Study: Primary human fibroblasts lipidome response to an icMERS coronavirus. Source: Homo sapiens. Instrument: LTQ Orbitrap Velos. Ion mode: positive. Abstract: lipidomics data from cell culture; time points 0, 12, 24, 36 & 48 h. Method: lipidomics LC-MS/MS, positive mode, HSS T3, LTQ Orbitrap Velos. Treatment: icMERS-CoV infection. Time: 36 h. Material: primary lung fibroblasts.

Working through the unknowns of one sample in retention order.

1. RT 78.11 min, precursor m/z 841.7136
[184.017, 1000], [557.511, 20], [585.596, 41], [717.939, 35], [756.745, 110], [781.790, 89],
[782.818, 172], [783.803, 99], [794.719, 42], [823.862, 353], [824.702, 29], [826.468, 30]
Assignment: A weak lead: SM 44:2;O2, C49H97N2O6P, [M+H]+. This scan alone may not settle the call. (p = 0.69).
Assigned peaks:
184.017 = C7H7NO3P+
585.596 = C41H77O+

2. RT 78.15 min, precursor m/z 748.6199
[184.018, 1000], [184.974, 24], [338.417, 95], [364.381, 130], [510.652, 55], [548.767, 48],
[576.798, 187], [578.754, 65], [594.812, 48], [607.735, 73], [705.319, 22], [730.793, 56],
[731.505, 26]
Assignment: Best ion formula, uncertain: C42H87NO7P+. This scan alone may not settle the call. Some main peaks are unassigned, so the spectrum may be mixed.

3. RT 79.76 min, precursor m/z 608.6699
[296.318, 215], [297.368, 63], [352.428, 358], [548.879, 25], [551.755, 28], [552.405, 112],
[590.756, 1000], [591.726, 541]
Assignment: Reads as inorganic or metal-containing ion. (p = 0.80)

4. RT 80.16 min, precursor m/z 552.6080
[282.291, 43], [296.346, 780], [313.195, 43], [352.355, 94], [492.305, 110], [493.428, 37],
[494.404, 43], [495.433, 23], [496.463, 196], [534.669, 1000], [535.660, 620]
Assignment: Reads as inorganic or metal-containing ion. (p = 0.80)

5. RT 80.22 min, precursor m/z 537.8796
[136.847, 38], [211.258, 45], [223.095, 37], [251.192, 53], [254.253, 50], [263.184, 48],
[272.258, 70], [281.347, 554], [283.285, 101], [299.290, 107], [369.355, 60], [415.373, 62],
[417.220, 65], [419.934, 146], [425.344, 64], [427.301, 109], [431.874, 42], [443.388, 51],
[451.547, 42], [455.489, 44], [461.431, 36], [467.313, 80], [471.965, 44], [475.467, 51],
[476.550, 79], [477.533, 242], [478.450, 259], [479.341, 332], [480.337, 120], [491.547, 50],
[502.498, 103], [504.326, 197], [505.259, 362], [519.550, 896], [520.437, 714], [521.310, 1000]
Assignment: Reads as inorganic or metal-containing ion. This scan alone may not settle the call. (p = 0.78)

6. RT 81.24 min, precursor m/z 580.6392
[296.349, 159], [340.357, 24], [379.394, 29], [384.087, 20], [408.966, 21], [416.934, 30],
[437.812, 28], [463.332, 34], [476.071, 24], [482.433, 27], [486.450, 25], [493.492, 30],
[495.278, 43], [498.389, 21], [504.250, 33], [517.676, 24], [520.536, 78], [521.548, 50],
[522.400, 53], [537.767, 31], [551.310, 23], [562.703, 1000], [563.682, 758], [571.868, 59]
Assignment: Best ion formula, uncertain: C39H82NO+. This scan alone may not settle the call.

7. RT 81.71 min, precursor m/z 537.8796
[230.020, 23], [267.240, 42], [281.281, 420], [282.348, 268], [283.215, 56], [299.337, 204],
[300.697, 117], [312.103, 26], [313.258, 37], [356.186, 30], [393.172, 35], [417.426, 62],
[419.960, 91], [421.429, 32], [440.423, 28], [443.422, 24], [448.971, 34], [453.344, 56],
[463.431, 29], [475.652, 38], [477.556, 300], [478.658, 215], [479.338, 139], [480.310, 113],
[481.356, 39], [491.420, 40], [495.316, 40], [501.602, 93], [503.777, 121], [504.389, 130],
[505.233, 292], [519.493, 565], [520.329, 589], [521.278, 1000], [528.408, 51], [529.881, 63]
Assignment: Reads as inorganic or metal-containing ion. This scan alone may not settle the call. (p = 0.78)

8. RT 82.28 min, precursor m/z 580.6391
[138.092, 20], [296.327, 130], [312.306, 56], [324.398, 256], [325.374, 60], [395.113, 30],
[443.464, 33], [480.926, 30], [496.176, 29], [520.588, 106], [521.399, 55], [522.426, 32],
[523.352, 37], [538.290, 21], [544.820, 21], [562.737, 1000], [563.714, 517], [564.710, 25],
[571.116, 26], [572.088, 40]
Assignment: Reads as inorganic or metal-containing ion. (p = 0.80)

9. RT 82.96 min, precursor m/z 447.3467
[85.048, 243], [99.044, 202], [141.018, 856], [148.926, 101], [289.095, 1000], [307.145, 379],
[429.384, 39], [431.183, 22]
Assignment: Fragments with one fitting formula: 141.018 C6H5O4+, 99.044 C5H7O2+.

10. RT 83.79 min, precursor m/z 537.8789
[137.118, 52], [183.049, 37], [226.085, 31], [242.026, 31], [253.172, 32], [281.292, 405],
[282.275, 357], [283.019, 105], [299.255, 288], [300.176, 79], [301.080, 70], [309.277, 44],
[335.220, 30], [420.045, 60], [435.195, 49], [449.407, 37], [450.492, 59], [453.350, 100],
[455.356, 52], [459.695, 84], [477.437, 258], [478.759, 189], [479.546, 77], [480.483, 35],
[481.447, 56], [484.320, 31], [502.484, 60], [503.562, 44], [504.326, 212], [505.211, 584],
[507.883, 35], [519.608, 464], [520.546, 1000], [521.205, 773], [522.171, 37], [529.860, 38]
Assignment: Reads as inorganic or metal-containing ion. This scan alone may not settle the call. (p = 0.78)

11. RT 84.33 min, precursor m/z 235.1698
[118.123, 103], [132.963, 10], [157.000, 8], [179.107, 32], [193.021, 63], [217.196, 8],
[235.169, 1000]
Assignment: Precursor loses C4H8 to 179.107.

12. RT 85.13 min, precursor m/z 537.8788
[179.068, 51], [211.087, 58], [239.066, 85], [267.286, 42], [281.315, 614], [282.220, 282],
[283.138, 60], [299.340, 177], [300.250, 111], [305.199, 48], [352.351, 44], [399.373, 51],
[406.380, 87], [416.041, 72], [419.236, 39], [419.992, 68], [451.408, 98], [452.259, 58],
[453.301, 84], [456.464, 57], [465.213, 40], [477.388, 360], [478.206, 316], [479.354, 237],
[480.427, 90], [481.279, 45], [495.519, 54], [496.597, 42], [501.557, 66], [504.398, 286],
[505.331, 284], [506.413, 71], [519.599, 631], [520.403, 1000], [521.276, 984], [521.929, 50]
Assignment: Reads as inorganic or metal-containing ion. This scan alone may not settle the call. (p = 0.78)

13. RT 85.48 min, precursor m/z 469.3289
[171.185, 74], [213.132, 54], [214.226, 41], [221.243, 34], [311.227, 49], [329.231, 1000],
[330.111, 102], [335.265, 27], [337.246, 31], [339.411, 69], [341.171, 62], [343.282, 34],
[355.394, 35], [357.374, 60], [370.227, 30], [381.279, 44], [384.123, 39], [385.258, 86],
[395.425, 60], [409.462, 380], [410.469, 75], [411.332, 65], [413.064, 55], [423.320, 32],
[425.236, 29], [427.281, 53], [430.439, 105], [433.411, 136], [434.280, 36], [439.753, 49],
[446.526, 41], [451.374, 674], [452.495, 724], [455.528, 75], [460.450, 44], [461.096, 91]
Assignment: Best ion formula, uncertain: C28H46NaO4+. Another ion of the same compound would help confirm this. Some main peaks are unassigned, so the spectrum may be mixed.

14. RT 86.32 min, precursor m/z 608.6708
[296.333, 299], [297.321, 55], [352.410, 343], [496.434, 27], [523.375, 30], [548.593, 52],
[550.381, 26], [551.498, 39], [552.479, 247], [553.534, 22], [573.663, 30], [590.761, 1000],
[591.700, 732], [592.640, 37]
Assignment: Ion formula C41H86NO+; adduct and structure open. This scan alone may not settle the call.

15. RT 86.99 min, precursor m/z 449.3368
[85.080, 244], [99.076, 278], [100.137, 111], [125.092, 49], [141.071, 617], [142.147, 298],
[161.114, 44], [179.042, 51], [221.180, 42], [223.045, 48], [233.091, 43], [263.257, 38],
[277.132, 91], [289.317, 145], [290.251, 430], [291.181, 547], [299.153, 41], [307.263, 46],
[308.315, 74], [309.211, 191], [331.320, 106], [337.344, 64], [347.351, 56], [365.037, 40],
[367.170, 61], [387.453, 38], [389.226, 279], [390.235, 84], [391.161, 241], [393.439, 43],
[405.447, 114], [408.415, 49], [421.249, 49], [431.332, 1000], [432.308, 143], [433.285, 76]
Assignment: Best ion formula, uncertain: C26H45N2O4+.
